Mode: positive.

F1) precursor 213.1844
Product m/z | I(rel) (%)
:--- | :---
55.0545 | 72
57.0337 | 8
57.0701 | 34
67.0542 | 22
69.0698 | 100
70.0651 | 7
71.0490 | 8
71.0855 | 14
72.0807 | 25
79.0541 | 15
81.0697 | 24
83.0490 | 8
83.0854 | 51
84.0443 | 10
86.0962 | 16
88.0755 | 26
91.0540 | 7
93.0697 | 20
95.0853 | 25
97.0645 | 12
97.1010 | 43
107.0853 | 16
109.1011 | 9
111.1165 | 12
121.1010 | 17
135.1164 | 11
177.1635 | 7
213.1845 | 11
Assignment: By mass alone: 111.1165 C8H15+, 109.1011 C8H13+, 97.1010 C7H13+, 97.0645 C6H9O+, 95.0853 C7H11+, 83.0854 C6H11+, 83.0490 C5H7O+, 81.0697 C6H9+, 71.0855 C5H11+, 71.0490 C4H7O+, 69.0698 C5H9+, 67.0542 C5H7+, 57.0701 C4H9+, 57.0337 C3H5O+, 55.0545 C4H7+. RT 0.2 min.

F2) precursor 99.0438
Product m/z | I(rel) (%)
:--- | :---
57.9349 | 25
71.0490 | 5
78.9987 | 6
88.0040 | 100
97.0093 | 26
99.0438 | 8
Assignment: The ion is C5H7O2+. May be an in-source fragment. Some main peaks are unassigned, so the spectrum may be mixed. RT 0.2 min.

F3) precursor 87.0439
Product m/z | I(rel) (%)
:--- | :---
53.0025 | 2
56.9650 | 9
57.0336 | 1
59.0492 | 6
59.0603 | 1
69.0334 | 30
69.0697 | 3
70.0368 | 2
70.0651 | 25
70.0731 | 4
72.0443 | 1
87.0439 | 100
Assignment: Losses from the precursor: H2O to 69.0334, CO to 59.0492. By mass alone: 69.0334 C4H5O+, 59.0492 C3H7O+. RT 0.2 min.

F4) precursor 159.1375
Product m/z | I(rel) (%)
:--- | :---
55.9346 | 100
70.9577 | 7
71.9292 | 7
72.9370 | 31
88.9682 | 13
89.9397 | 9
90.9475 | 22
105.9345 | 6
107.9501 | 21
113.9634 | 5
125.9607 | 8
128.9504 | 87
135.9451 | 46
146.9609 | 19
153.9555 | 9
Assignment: Likely inorganic or metal-containing ion. Estimated probability 0.80. RT 0.2 min.

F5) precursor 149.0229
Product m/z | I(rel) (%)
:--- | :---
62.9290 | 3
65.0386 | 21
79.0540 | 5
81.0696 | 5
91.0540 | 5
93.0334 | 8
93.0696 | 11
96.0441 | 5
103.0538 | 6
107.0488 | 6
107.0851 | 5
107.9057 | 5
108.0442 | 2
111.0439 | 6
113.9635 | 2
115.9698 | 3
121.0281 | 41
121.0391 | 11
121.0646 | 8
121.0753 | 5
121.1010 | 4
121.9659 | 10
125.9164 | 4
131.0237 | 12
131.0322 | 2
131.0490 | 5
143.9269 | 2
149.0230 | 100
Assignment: The ion is C8H5O3+. RT 0.2 min.

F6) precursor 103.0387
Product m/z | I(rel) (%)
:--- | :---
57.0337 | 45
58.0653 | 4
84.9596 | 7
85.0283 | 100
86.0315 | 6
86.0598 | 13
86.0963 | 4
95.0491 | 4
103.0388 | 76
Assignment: Ion formula probably C4H7O3+. May be an in-source fragment. Estimated probability 0.58. RT 0.2 min.
Peak formulas, by exact mass: 57.0337 C3H5O+ (CH2O2 lost); 85.0283 C4H5O2+ (H2O lost); 103.0388 precursor

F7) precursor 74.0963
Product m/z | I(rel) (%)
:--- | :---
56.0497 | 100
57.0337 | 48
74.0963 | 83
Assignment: The ion is C4H12N+. RT 0.2 min.

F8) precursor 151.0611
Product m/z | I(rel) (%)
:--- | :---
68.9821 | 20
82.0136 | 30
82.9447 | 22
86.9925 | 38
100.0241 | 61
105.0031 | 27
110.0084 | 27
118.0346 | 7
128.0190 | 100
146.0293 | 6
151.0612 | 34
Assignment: The ion is C6H7N4O+. A better scan would help confirm this. Some main peaks are unassigned, so the spectrum may be mixed. RT 0.2 min.

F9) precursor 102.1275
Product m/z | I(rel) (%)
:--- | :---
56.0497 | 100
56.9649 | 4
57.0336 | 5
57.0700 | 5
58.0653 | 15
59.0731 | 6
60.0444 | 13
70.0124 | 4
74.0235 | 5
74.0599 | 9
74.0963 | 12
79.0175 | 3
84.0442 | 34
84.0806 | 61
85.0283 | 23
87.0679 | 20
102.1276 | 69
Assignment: Ion C6H16N+, likely [M+H]+ of C6H15N; structure open. RT 0.2 min.

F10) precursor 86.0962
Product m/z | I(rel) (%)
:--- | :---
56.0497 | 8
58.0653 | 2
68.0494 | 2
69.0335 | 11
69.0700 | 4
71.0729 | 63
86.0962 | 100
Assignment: The ion is C5H12N+. A better scan would help confirm this. Estimated probability 0.98. RT 0.2 min.
Peak formulas, by exact mass: 56.0497 C3H6N+ (C2H6 lost); 69.0700 C5H9+ (NH3 lost); 86.0962 precursor

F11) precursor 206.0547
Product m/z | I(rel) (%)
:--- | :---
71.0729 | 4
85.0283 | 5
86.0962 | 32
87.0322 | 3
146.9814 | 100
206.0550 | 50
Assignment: Likely Phosphocholine, C[N+](C)(C)CCOP(=O)([O-])O (C5H14NO4P, [M+Na]+). Estimated probability 0.90. RT 0.3 min.
Candidates for C5H14NO4P [M+Na]+, with the chance of each: Phosphocholine, C[N+](C)(C)CCOP(=O)([O-])O (0.90); none of these (0.10)
Peak formulas, by exact mass: 86.0962 C5H12N+; 146.9814 C2H5NaO4P+ (C3H9N lost); 206.0550 precursor

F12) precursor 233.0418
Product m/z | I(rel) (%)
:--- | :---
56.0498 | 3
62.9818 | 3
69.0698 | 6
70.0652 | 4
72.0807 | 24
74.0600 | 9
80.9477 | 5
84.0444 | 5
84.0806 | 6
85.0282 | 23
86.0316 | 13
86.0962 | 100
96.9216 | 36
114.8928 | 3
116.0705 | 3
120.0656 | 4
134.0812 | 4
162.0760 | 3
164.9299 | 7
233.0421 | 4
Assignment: By mass alone: 85.0282 C4H5O2+, 84.0806 C5H10N+, 74.0600 C3H8NO+, 72.0807 C4H10N+. RT 0.3 min.

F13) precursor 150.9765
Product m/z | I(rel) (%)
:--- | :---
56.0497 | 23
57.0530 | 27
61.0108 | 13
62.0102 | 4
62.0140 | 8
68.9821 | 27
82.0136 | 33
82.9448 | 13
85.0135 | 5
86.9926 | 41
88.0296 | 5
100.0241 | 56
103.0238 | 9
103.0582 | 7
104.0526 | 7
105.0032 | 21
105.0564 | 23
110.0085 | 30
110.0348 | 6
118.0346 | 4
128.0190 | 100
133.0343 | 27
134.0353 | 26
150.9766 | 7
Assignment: Unassigned. RT 0.3 min.

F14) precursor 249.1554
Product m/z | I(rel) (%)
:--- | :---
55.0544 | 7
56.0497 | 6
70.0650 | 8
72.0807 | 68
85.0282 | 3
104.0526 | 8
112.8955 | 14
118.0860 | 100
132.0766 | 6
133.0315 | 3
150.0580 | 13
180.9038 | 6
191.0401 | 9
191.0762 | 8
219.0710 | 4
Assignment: By mass alone: 118.0860 C5H12NO2+, 72.0807 C4H10N+, 70.0650 C4H8N+, 56.0497 C3H6N+. Tentative formulas, best first: C9H21N4O4+ 0.12. RT 0.3 min.

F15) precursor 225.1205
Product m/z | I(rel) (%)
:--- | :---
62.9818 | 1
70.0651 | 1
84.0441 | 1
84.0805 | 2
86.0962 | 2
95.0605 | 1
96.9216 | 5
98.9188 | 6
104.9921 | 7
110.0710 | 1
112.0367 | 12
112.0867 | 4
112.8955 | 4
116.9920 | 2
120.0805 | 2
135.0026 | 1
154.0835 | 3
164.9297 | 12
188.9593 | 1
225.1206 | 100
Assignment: Ion formula probably C9H18N2NaO3+. A better scan would help confirm this. RT 0.3 min.

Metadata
Source: Mus musculus
Mass spectrometer: Q Exactive
Preparation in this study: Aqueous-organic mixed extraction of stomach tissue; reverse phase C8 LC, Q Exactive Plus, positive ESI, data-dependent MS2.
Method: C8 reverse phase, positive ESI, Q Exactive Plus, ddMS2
Health: uninfected
Time: 89 days
Material: stomach tissue
Stomach position: left
Study: Mice GIMap Stomach Positive
